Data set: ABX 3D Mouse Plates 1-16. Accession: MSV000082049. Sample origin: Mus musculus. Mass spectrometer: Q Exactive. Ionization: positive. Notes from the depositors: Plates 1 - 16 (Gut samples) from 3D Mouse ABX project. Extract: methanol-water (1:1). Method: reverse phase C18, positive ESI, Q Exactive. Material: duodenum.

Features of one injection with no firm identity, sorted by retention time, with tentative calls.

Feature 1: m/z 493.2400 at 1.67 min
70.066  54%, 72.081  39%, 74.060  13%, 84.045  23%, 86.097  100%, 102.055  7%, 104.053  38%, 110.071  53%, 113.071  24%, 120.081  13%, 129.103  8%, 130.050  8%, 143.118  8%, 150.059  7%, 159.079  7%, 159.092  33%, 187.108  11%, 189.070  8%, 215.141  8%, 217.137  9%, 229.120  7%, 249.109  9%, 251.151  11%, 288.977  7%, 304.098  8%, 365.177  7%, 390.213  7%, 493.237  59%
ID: Small ions: 159.092 C10H11N2+, 143.118 C7H15N2O+, 130.050 C5H8NO3+, 120.081 C8H10N+, 113.071 C5H9N2O+, 110.071 C5H8N3+, 102.055 C4H8NO2+, 86.097 C5H12N+, 84.045 C4H6NO+, 74.060 C3H8NO+, 72.081 C4H10N+, 70.066 C4H8N+. No formula scored well. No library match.

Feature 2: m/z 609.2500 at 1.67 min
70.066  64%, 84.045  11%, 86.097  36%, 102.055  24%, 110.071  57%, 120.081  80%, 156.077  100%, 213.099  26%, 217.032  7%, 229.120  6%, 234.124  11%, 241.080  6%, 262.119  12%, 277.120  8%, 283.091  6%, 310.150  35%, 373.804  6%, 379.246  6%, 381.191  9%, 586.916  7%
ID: Small ions: 156.077 C6H10N3O2+, 120.081 C8H10N+, 110.071 C5H8N3+, 102.055 C4H8NO2+, 86.097 C5H12N+, 84.045 C4H6NO+, 70.066 C4H8N+. No formula scored well. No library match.

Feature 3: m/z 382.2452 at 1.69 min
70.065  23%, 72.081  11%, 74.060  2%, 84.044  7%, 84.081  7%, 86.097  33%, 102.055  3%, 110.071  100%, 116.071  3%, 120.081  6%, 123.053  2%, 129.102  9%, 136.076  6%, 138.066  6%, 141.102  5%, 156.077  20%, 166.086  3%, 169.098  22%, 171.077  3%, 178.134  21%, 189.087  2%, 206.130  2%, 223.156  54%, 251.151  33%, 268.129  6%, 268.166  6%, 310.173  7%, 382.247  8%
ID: Tentatively CCC(C)C(NC(=O)C(Cc1cnc[nH]1)NC(=O)C(N)CC(C)C)C(=O)O or a related isomer (C18H31N5O4, [M+H]+). Likely class: Polypeptides. (p = 0.52).
Peak formulas, by exact mass: m/z 382.247 C18H32N5O4+ (precursor) | m/z 268.166 C13H22N3O3+ | m/z 268.129 C12H18N3O4+ | m/z 251.151 C12H19N4O2+ | m/z 223.156 C11H19N4O+ | m/z 178.134 C10H16N3+ | m/z 169.098 C8H13N2O2+ | m/z 156.077 C6H10N3O2+ | m/z 141.102 C7H13N2O+ | m/z 138.066 C6H8N3O+ | m/z 136.076 C8H10NO+ | m/z 120.081 C8H10N+ | m/z 110.071 C5H8N3+ | m/z 86.097 C5H12N+ | m/z 84.081 C5H10N+ | m/z 84.044 C4H6NO+ | m/z 72.081 C4H10N+ | m/z 70.065 C4H8N+
